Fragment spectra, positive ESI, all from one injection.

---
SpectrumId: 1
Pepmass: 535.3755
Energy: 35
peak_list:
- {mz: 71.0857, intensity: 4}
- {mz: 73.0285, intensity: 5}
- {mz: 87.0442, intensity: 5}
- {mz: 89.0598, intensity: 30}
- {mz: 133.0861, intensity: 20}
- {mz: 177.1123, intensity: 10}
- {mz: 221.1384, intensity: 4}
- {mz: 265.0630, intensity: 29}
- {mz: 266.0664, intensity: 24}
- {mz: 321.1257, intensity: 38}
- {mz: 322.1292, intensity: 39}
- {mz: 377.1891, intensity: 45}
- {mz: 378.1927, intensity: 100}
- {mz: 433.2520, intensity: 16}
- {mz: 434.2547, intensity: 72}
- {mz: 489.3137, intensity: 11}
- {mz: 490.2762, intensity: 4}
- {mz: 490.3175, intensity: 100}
Precursor loses C2H7N to 490.3175. By mass alone: 89.0598 C4H9O2+, 87.0442 C4H7O2+, 73.0285 C3H5O2+. Commonly read as 89.0598 (polyethylene glycol unit), though other structures fit. The spectrum may be mixed. Elutes at 4.0 min.

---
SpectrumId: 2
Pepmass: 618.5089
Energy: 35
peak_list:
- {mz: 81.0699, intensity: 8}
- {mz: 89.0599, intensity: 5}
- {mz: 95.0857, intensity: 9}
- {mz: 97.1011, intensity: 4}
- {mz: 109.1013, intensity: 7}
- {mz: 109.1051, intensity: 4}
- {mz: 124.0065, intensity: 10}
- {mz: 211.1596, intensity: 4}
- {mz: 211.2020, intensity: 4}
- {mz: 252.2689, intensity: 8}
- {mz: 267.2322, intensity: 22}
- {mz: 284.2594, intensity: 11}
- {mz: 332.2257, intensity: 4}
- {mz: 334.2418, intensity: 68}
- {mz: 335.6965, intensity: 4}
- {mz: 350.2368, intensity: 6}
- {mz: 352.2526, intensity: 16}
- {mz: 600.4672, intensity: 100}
By mass alone: 109.1013 C8H13+, 95.0857 C7H11+, 81.0699 C6H9+. Elutes at 4.1 min.

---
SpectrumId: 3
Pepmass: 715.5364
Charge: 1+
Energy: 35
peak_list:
- {mz: 89.0598, intensity: 1}
- {mz: 95.0856, intensity: 1}
- {mz: 154.0843, intensity: 1}
- {mz: 279.1676, intensity: 1}
- {mz: 376.2844, intensity: 2, assignment: "C23H38NO3+"}
- {mz: 392.2541, intensity: 1}
- {mz: 443.3625, intensity: 3}
- {mz: 459.3582, intensity: 1}
- {mz: 471.3566, intensity: 1}
- {mz: 489.3682, intensity: 17}
- {mz: 498.5544, intensity: 1}
- {mz: 556.4465, intensity: 2}
- {mz: 572.4415, intensity: 5}
- {mz: 601.4696, intensity: 1}
- {mz: 602.4520, intensity: 32}
- {mz: 669.0545, intensity: 1}
- {mz: 685.5248, intensity: 5, assignment: "C38H70N4NaO5+ (CH2O lost)"}
- {mz: 715.5363, intensity: 100, assignment: "C39H72N4NaO6+ (precursor)"}
Tentative composition C39H72N4NaO6+. Estimated probability 0.69. Elutes at 4.3 min.

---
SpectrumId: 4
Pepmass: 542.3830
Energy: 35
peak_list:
- {mz: 71.0857, intensity: 5, assignment: "C5H11+"}
- {mz: 85.1013, intensity: 4, assignment: "C6H13+"}
- {mz: 89.0598, intensity: 19, assignment: "C4H9O2+"}
- {mz: 100.1157, intensity: 5}
- {mz: 133.0860, intensity: 7}
- {mz: 165.0914, intensity: 5, assignment: "C10H13O2+"}
- {mz: 327.2024, intensity: 6}
- {mz: 329.2062, intensity: 5}
- {mz: 338.0064, intensity: 5}
- {mz: 542.3831, intensity: 100, assignment: "C26H57NO8P+ (precursor)"}
Tentative composition C26H57NO8P+. This ion alone may not settle the call. Estimated probability 0.63. The spectrum may be mixed. Elutes at 4.3 min.

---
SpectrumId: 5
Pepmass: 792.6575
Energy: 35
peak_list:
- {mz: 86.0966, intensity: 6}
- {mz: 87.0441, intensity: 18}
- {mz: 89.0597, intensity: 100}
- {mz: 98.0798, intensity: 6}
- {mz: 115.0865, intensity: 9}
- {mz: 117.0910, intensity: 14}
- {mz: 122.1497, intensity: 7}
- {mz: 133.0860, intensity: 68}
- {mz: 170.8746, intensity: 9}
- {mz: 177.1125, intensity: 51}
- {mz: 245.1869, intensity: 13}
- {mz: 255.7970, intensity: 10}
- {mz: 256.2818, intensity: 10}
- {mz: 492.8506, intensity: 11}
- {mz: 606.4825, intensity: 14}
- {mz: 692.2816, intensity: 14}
By mass alone: 117.0910 C6H13O2+, 115.0865 C5H11N2O+, 89.0597 C4H9O2+, 87.0441 C4H7O2+, 86.0966 C5H12N+. Commonly read as 89.0597 (polyethylene glycol unit), though other structures fit. The spectrum may be mixed. Elutes at 4.4 min.

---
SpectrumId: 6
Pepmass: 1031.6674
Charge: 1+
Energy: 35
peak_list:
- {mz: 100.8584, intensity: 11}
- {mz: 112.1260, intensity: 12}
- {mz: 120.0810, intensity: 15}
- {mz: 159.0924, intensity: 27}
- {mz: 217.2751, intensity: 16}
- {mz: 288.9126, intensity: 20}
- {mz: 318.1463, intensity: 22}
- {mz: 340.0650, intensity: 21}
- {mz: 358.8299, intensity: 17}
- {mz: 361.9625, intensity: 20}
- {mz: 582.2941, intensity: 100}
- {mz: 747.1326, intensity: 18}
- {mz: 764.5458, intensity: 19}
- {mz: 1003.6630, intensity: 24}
By mass alone: 159.0924 C10H11N2+, 120.0810 C8H10N+. Commonly read as 159.0924 (tryptophan immonium), though other structures fit. Elutes at 4.5 min.

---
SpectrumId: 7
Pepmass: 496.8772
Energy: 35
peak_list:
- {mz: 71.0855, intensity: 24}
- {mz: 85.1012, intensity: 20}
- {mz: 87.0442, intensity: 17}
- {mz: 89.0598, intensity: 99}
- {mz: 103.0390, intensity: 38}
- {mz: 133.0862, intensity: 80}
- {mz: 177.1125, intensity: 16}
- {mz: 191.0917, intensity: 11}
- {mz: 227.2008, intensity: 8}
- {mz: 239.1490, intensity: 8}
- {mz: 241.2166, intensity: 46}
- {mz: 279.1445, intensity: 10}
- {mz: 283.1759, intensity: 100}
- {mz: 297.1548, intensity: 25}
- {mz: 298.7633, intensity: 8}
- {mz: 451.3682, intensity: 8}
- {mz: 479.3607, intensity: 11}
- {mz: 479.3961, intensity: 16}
By mass alone: 103.0390 C4H7O3+, 89.0598 C4H9O2+, 87.0442 C4H7O2+, 85.1012 C6H13+, 71.0855 C5H11+. Commonly read as 89.0598 (polyethylene glycol unit), though other structures fit. The spectrum may be mixed. Elutes at 4.5 min.

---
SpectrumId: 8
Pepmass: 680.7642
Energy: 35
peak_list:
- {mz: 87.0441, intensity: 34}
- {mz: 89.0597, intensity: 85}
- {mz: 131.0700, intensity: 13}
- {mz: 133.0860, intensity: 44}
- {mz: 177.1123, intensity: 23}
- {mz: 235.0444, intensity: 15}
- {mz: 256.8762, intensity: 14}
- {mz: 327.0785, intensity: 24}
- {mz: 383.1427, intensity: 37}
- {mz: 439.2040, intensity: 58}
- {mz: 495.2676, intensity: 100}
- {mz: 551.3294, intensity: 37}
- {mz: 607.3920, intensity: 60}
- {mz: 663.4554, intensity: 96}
By mass alone: 89.0597 C4H9O2+, 87.0441 C4H7O2+. Commonly read as 89.0597 (polyethylene glycol unit), though other structures fit. Elutes at 4.5 min.

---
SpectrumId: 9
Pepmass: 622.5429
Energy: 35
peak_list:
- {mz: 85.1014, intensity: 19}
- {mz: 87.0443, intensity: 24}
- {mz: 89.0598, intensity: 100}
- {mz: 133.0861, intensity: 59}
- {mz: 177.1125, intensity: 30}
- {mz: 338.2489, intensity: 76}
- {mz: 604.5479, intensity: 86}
By mass alone: 89.0598 C4H9O2+, 87.0443 C4H7O2+, 85.1014 C6H13+. Commonly read as 89.0598 (polyethylene glycol unit), though other structures fit. Elutes at 4.5 min.

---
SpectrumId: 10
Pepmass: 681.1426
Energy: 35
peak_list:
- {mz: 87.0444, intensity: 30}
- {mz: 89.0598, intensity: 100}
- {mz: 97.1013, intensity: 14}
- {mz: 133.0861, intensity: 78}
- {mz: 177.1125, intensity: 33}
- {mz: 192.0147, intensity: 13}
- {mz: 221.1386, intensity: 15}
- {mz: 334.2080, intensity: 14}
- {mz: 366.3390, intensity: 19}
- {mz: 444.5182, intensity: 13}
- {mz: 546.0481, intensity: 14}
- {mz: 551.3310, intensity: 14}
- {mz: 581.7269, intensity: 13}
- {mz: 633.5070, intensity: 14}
Tentative formulas, best first: C28H29N2O18+ (score 0.72, explains 66%). Assuming C28H29N2O18+: main product ions: 192.0147 C5H6NO7+, 177.1125 C8H17O4+, 97.1013 C7H13+, 89.0598 C4H9O2+, 87.0444 C4H7O2+. The spectrum may be mixed. Elutes at 4.5 min.

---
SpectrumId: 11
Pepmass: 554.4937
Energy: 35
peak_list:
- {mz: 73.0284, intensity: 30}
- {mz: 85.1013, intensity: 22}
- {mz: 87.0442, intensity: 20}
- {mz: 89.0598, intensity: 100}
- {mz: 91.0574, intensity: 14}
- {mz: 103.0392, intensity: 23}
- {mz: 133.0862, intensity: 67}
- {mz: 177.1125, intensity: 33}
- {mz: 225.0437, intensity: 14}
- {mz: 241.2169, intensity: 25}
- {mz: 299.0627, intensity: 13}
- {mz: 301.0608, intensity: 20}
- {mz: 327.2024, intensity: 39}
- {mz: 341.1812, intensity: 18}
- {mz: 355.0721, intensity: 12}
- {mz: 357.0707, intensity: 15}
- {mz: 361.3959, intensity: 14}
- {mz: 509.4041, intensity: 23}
By mass alone: 103.0392 C4H7O3+, 89.0598 C4H9O2+, 87.0442 C4H7O2+, 85.1013 C6H13+, 73.0284 C3H5O2+. Commonly read as 89.0598 (polyethylene glycol unit), though other structures fit. The spectrum may be mixed. Elutes at 4.6 min.

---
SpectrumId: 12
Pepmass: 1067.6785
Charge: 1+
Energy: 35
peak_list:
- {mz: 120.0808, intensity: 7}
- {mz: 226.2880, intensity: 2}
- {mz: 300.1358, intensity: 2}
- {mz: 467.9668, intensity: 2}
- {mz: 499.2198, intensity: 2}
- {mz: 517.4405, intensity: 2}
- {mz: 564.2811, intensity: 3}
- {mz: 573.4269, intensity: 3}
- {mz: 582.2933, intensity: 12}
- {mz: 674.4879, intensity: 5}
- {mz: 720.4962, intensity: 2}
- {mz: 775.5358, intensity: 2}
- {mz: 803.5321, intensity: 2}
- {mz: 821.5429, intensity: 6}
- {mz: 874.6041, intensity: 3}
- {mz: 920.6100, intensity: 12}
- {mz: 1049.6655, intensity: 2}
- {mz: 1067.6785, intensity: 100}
Precursor loses H2O to 1049.6655. By mass alone: 120.0808 C8H10N+. Commonly read as 120.0808 (phenylalanine immonium), though other structures fit. Elutes at 4.8 min.

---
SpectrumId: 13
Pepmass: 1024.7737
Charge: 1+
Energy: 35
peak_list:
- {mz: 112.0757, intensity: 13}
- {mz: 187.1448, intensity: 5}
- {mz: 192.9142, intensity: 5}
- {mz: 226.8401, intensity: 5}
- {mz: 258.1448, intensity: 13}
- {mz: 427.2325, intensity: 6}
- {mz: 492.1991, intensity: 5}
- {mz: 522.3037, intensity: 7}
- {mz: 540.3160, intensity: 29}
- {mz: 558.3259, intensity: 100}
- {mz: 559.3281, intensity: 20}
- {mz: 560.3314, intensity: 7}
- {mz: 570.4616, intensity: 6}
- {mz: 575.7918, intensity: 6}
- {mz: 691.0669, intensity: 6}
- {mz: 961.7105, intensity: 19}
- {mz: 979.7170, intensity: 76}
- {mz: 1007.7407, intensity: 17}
Precursor loses C2H7N to 979.7170. By mass alone: 112.0757 C6H10NO+. Elutes at 5.2 min.

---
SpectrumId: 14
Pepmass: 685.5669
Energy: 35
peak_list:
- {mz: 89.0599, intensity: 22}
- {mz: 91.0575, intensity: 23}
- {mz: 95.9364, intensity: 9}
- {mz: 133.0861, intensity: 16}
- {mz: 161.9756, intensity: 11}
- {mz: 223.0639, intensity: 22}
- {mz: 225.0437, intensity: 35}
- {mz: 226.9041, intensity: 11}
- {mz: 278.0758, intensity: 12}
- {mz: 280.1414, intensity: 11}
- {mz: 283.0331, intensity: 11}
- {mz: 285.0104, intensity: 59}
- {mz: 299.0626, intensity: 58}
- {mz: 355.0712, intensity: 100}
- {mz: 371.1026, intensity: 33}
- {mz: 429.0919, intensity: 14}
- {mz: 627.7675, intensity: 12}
By mass alone: 89.0599 C4H9O2+. Commonly read as 89.0599 (polyethylene glycol unit), though other structures fit. The spectrum may be mixed. Elutes at 5.5 min.

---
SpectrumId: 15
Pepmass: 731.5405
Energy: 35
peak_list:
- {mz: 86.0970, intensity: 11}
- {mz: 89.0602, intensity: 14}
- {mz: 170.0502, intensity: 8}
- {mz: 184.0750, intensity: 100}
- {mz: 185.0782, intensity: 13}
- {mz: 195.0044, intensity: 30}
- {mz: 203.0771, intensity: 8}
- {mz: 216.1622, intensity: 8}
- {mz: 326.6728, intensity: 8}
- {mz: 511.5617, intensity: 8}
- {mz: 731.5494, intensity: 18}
By mass alone: 89.0602 C4H9O2+, 86.0970 C5H12N+. Elutes at 5.5 min.

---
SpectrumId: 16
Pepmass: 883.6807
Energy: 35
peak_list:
- {mz: 187.0369, intensity: 38, assignment: "C9H8NaO3+"}
- {mz: 194.0499, intensity: 4}
- {mz: 220.8929, intensity: 5}
- {mz: 343.9853, intensity: 5}
- {mz: 361.8667, intensity: 5}
- {mz: 385.3264, intensity: 5}
- {mz: 453.3353, intensity: 100}
- {mz: 535.3937, intensity: 5}
- {mz: 567.6689, intensity: 5}
- {mz: 645.0412, intensity: 5}
- {mz: 655.7372, intensity: 5}
- {mz: 795.5621, intensity: 5}
Likely formula C28H46O3 ([2M+Na]+, ion C56H92NaO6+). This ion alone may not settle the call. Estimated probability 0.71. Elutes at 5.6 min.

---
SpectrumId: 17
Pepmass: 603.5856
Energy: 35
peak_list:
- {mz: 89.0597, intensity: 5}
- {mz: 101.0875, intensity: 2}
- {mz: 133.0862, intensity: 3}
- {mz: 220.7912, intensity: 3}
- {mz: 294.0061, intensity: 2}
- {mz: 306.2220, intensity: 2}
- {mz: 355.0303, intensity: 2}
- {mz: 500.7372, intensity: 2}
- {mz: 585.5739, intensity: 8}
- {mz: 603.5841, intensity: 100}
Precursor loses H2O to 585.5739. By mass alone: 89.0597 C4H9O2+. Commonly read as 89.0597 (polyethylene glycol unit), though other structures fit. The spectrum may be mixed. Elutes at 5.6 min.

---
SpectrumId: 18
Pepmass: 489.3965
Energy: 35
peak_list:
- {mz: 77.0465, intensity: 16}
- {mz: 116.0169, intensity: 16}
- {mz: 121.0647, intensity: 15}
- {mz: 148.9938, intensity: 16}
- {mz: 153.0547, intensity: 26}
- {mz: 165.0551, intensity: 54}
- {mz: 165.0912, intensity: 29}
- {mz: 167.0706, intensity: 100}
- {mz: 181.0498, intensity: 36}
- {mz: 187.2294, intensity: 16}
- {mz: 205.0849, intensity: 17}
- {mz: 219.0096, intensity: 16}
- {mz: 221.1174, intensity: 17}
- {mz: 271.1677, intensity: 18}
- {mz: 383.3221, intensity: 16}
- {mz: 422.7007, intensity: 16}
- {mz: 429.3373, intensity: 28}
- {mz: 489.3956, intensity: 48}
By mass alone: 167.0706 C9H11O3+, 153.0547 C8H9O3+, 121.0647 C8H9O+. Elutes at 5.8 min.

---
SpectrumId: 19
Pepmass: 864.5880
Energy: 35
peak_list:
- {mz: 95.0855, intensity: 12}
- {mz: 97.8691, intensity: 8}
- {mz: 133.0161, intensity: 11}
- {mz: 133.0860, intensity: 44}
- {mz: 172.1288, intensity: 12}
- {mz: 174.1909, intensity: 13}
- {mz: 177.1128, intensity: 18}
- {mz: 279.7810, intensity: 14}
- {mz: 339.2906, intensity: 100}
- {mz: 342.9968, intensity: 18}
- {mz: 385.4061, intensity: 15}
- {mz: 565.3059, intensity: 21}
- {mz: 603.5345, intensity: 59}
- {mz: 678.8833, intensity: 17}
By mass alone: 95.0855 C7H11+. The spectrum may be mixed. Elutes at 5.9 min.

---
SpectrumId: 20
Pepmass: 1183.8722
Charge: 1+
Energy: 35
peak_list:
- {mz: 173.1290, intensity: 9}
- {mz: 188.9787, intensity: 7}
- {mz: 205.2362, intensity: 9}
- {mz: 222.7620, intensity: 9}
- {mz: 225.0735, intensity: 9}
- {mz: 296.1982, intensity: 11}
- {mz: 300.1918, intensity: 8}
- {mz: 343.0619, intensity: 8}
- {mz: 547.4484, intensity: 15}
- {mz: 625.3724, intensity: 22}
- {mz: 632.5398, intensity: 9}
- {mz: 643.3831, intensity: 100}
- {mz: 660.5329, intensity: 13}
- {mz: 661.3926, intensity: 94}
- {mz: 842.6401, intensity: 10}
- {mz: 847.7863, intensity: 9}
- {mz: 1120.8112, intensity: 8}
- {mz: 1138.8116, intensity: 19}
Precursor loses C2H7N to 1138.8116. By mass alone: 173.1290 C8H17N2O2+. Elutes at 6.0 min.

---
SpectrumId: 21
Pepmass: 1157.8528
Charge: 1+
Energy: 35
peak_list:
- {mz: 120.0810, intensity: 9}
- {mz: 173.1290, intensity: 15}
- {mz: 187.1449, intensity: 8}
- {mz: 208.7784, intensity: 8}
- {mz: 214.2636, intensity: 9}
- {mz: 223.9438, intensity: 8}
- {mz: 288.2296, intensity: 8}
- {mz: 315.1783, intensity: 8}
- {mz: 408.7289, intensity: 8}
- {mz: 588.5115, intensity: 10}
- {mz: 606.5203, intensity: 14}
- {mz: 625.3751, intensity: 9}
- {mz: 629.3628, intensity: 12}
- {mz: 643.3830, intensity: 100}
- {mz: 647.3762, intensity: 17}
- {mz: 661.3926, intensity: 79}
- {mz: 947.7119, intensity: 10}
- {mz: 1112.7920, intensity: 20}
Precursor loses C2H7N to 1112.7920. By mass alone: 173.1290 C8H17N2O2+, 120.0810 C8H10N+. Elutes at 6.0 min.

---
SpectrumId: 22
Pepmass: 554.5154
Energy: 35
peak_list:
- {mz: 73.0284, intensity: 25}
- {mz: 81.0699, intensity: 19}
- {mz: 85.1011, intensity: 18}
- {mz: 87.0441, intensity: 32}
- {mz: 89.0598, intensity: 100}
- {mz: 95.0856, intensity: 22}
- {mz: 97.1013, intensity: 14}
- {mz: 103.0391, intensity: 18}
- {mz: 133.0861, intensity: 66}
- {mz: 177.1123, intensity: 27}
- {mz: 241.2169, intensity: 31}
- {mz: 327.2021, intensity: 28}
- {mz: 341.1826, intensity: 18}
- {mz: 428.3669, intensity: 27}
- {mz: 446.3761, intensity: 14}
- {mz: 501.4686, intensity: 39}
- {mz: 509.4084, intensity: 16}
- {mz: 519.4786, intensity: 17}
By mass alone: 103.0391 C4H7O3+, 97.1013 C7H13+, 95.0856 C7H11+, 89.0598 C4H9O2+, 87.0441 C4H7O2+, 85.1011 C6H13+, 81.0699 C6H9+, 73.0284 C3H5O2+. Commonly read as 89.0598 (polyethylene glycol unit), though other structures fit. The spectrum may be mixed. Elutes at 6.1 min.

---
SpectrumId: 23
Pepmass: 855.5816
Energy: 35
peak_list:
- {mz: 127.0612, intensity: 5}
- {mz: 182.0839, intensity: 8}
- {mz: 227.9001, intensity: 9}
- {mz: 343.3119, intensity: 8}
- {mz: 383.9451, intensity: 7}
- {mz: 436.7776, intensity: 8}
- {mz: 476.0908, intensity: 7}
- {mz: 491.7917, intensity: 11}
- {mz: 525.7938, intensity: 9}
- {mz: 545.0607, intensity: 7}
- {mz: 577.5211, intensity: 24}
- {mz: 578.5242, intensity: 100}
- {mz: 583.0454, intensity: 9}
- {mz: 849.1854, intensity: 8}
Tentative composition C43H85NO13P+. The selected precursor is its M+1 isotope peak. Elutes at 6.2 min.

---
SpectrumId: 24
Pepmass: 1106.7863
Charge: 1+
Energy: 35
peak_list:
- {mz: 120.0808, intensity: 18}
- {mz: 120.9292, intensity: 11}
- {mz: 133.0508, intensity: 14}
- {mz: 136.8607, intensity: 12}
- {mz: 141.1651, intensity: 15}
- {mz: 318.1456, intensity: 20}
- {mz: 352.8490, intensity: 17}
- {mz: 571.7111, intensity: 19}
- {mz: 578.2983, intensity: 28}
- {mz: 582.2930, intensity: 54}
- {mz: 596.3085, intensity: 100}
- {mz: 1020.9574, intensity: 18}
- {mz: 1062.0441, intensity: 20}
By mass alone: 133.0508 C6H5N4+, 120.0808 C8H10N+. Commonly read as 120.0808 (phenylalanine immonium), though other structures fit. Elutes at 6.2 min.

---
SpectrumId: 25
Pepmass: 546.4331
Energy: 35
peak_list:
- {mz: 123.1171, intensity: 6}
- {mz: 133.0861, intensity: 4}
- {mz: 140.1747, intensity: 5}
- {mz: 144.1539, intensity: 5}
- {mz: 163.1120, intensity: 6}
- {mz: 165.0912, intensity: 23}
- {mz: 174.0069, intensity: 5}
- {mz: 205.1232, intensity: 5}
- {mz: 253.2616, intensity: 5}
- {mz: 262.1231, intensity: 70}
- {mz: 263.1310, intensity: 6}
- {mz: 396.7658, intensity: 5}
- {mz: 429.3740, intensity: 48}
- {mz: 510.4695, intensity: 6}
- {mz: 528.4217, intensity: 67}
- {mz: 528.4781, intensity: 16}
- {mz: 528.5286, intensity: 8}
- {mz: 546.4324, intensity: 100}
Precursor loses H2O to 528.4217. By mass alone: 163.1120 C11H15O+, 123.1171 C9H15+. The spectrum may be mixed. Elutes at 6.3 min.

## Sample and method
Species: Homo sapiens
MS platform: Obitrap ID-X Tribrid
Study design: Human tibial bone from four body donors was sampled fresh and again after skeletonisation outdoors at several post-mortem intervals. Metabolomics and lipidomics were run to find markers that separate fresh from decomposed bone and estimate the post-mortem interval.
Decomposition stage: Skeletonised
Material: tibial bone
Method: reversed-phase C18, positive ESI, lipidomics
Time: 219 days post-mortem
Clinical group: deceased body donor
Dataset: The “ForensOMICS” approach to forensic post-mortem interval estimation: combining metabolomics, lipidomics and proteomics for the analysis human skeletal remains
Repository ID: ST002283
